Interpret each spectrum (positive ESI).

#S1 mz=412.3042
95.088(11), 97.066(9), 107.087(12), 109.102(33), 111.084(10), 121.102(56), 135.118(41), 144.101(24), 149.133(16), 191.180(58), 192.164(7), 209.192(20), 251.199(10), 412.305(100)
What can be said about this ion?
A weak lead: CAR 16:2;O, C23H41NO5, [M+H]+. Estimated probability 0.57. Retention time: 5.2 min.
Peak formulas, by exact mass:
- 97.066: C6H9O+
- 109.102: C8H13+
- 121.102: C9H13+
- 135.118: C10H15+
- 144.101: C7H14NO2+
- 149.133: C11H17+
- 191.180: C14H23+
- 209.192: C14H25O+
- 251.199: C16H27O2+
- 412.305: C23H42NO5+ precursor

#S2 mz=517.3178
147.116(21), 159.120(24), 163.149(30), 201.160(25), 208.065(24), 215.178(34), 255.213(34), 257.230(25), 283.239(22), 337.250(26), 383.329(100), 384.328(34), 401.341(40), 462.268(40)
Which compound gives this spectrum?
The ion is C27H49O7S+. This scan alone may not settle the call. Some main peaks are unassigned, so the spectrum may be mixed. Retention time: 5.2 min.

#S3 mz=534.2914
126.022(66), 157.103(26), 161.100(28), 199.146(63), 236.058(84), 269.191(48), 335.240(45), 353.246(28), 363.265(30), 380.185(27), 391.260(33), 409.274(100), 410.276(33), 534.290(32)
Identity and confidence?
Tentative composition C29H44NO6S+. Estimated probability 0.54. Retention time: 5.2 min.
Peak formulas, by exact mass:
- 126.022: C2H8NO3S+
- 157.103: C9H17S+
- 161.100: C8H17OS+
- 269.191: C19H25O+
- 353.246: C24H33O2+
- 363.265: C26H35O+
- 391.260: C27H35O2+
- 534.290: C29H44NO6S+ precursor

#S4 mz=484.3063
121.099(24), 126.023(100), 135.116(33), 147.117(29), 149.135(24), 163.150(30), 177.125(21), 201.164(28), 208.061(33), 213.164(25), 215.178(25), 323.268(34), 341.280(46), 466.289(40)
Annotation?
Tentatively Taurolithocholic acid, CC(CCC(=O)NCCS(=O)(=O)O)C1CCC2C3CCC4CC(O)CCC4(C)C3CCC12C (C26H45NO5S, [M+H]+). Estimated probability 0.56. Retention time: 5.3 min.
Candidates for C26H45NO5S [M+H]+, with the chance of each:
- Taurolithocholic acid, CC(CCC(=O)NCCS(=O)(=O)O)C1CCC2C3CCC4CC(O)CCC4(C)C3CCC12C: 0.56
- CC(CCC(=O)NCCS(=O)(=O)O)C1CCC2C3CCC4CC(O)CCC4(C)C3CC(C)C12: 0.04
- not listed: 0.40
Peak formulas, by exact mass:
- 126.023: C2H8NO3S+
- 135.116: C10H15+
- 147.117: C11H15+
- 201.164: C15H21+
- 208.061: C10H10NO4+
- 213.164: C16H21+
- 215.178: C16H23+

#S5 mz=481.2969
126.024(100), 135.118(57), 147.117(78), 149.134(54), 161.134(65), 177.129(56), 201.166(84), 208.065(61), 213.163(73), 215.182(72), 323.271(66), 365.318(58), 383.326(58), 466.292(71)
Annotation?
Likely formula C27H48O7S ([M+H-2H2O]+, ion C27H45O5S+). This scan alone may not settle the call. Estimated probability 0.77. Retention time: 5.3 min.
Peak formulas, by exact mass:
- 135.118: C10H15+
- 147.117: C11H15+
- 149.134: C11H17+
- 161.134: C9H21S+
- 177.129: C12H17O+
- 201.166: C12H25S+
- 213.163: C16H21+
- 215.182: C13H27S+
- 323.271: C24H35+

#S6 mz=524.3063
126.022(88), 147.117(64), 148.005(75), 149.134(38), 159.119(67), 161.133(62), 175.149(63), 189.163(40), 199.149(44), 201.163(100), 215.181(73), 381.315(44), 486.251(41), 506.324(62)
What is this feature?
By mass alone: 161.133 C12H17+, 147.117 C11H15+. No confident formula. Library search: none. Retention time: 5.3 min.

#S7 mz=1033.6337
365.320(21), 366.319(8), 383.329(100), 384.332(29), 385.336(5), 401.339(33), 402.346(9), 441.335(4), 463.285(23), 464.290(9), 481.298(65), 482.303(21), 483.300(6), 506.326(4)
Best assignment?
Tentative composition C54H97O14S2+. Estimated probability 0.57. Retention time: 5.4 min.
Peak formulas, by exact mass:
- 365.320: C27H41+
- 383.329: C27H43O+
- 401.339: C27H45O2+

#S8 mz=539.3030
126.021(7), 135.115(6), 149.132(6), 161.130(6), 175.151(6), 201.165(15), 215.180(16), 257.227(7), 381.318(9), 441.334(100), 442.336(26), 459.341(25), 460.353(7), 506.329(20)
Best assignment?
Likely formula C27H48O7S ([M+Na]+, ion C27H48NaO7S+). Estimated probability 0.88. Retention time: 5.4 min.
Peak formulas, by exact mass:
- 149.132: C11H17+
- 175.151: C10H23S+
- 201.165: C15H21+
- 215.180: C16H23+
- 257.227: C19H29+
- 441.334: C27H46NaO3+ loss of H2O4S
- 459.341: C27H48NaO4+ loss of SO3

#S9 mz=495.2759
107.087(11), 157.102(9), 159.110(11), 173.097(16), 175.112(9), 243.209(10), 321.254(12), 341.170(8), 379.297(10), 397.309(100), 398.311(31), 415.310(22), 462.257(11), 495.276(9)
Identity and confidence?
Mass differences fit HPO3 to 415.310. By mass alone: 157.102 C12H13+, 107.087 C8H11+. No confident formula. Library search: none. Retention time: 5.4 min.

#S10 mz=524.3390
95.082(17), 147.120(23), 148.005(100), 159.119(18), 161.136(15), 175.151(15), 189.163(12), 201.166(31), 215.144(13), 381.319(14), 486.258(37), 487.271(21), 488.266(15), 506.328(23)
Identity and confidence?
Tentative composition C29H50NO5S+. Estimated probability 0.80. Retention time: 5.5 min.
Peak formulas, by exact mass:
- 147.120: C8H19S+
- 159.119: C9H19S+
- 161.136: C9H21S+
- 175.151: C10H23S+
- 189.163: C14H21+
- 201.166: C12H25S+
- 215.144: C15H19O+
- 506.328: C29H48NO4S+ loss of H2O

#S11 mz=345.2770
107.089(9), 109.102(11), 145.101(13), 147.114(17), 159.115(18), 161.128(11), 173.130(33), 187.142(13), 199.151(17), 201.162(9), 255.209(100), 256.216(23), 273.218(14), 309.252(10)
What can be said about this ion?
The ion is C23H37O2+. This scan alone may not settle the call. Some main peaks are unassigned, so the spectrum may be mixed. Retention time: 5.5 min.

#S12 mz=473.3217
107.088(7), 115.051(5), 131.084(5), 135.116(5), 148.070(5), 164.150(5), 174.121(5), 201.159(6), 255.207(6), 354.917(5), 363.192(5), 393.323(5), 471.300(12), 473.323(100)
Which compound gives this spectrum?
The ion is C27H46NaO5+. Another ion of the same compound would help confirm this. Retention time: 5.6 min.

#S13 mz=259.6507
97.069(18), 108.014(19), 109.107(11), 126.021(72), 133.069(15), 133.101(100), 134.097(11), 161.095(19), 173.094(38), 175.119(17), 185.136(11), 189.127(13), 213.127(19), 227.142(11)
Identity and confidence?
No confident formula. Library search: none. Retention time: 5.7 min.

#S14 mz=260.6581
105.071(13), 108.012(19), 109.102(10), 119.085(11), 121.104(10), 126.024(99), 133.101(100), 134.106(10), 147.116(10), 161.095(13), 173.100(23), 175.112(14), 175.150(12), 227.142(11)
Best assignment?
No confident formula. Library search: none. Retention time: 5.7 min.

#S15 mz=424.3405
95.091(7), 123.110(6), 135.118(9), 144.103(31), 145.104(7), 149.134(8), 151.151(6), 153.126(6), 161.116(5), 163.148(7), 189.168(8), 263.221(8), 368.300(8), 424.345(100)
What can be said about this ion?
Tentative composition C25H46NO4+. Retention time: 5.8 min.

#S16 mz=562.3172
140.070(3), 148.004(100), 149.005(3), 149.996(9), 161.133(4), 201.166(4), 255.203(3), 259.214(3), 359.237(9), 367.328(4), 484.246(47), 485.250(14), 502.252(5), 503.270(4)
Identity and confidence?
Tentative composition C29H49NNaO6S+. Another ion of the same compound would help confirm this. Estimated probability 0.52. Retention time: 5.8 min.
Peak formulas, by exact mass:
- 161.133: C12H17+

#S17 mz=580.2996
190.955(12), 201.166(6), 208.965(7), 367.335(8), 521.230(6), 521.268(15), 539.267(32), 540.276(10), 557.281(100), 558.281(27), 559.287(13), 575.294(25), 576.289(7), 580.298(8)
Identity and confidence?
Tentative composition C32H44NaO8+. The selected precursor is its M+1 isotope peak. Retention time: 6.0 min.

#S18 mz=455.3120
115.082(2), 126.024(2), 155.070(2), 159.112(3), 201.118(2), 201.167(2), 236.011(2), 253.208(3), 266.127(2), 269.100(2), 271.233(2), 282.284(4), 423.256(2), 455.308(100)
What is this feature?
The ion is C27H44NaO4+. Another ion of the same compound would help confirm this. Retention time: 6.0 min.

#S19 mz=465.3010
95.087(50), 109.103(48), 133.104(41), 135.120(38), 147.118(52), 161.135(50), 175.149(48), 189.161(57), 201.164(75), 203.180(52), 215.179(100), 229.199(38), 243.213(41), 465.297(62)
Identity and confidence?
By mass alone: 109.103 C8H13+, 95.087 C7H11+. No confident formula. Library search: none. Retention time: 6.0 min.

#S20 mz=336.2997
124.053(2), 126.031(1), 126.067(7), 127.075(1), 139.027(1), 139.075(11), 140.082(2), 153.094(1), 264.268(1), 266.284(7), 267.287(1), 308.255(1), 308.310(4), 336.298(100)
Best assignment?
Tentative composition C20H38N3O+. This scan alone may not settle the call. Estimated probability 0.72. Retention time: 6.2 min.
Peak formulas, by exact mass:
- 126.067: C5H8N3O+
- 140.082: C6H10N3O+
- 264.268: C18H34N+ loss of C2H4N2O
- 266.284: C18H36N+ loss of C2H2N2O
- 336.298: C20H38N3O+ precursor

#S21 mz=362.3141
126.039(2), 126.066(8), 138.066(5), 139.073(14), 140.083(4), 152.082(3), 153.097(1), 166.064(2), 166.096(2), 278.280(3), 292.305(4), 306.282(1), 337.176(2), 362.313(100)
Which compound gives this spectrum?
Tentative composition C20H41N3NaO+. Another ion of the same compound would help confirm this. Retention time: 6.2 min.

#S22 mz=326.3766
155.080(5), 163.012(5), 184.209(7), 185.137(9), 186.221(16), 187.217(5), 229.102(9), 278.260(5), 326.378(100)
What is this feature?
[M]+ of C22H48N; a weak lead is Didecyl-dimethylammonium, CCCCCCCCCC[N+](C)(C)CCCCCCCCCC or something close to it. Retention time: 6.3 min.

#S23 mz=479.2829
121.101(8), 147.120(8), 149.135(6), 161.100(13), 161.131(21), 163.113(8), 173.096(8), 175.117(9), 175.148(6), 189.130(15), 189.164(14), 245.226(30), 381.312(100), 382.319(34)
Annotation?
Tentative composition C27H43O5S+. Another ion of the same compound would help confirm this. Estimated probability 0.58. Retention time: 6.3 min.
Peak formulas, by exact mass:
- 121.101: C9H13+
- 147.120: C8H19S+
- 161.100: C8H17OS+
- 163.113: C11H15O+
- 173.096: C12H13O+
- 175.117: C9H19OS+
- 175.148: C13H19+
- 189.130: C10H21OS+
- 189.164: C14H21+
- 245.226: C18H29+
- 381.312: C27H41O+ loss of H2O4S

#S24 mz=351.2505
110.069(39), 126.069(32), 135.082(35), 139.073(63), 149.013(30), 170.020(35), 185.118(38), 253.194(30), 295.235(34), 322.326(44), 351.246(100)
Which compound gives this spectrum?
Tentative composition C21H35O4+. Another ion of the same compound would help confirm this. Retention time: 6.3 min.

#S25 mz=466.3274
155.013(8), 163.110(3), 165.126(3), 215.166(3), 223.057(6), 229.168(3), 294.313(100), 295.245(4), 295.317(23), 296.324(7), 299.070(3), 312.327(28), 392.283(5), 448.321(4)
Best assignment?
The ion is C23H49NO6P+. This scan alone may not settle the call. Retention time: 6.6 min.

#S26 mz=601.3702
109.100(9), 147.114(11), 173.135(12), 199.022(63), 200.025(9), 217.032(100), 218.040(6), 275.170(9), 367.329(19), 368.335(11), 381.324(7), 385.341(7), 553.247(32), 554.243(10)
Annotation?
Tentative composition C33H54NaO8+. This scan alone may not settle the call. Estimated probability 0.78. Retention time: 6.6 min.
Peak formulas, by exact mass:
- 199.022: C6H8NaO6+
- 385.341: C25H46NaO+

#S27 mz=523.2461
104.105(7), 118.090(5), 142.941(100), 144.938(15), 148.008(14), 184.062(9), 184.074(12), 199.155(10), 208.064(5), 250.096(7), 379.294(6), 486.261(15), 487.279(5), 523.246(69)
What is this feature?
Tentative composition C22H45KO9P+. Another ion of the same compound would help confirm this. Some main peaks are unassigned, so the spectrum may be mixed. Retention time: 6.6 min.

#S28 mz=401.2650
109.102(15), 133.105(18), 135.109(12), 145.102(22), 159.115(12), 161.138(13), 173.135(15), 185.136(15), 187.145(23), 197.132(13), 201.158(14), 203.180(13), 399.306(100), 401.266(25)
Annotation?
Tentative composition C23H38NaO4+. This scan alone may not settle the call. Some main peaks are unassigned, so the spectrum may be mixed. Retention time: 6.8 min.

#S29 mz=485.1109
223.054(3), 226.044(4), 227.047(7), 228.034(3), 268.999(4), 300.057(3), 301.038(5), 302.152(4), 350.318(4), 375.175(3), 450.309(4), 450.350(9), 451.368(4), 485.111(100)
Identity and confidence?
The ion is C23H21F3N2NaO3S+. Another ion of the same compound would help confirm this. Estimated probability 0.90. Retention time: 7.0 min.

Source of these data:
Source given for the study: animalia
Instrument: maXis
Preparation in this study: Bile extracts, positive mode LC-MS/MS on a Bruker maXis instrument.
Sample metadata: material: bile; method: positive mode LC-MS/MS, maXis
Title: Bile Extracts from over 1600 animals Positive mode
Keywords: Bile Acids, Animals, Bile Salts
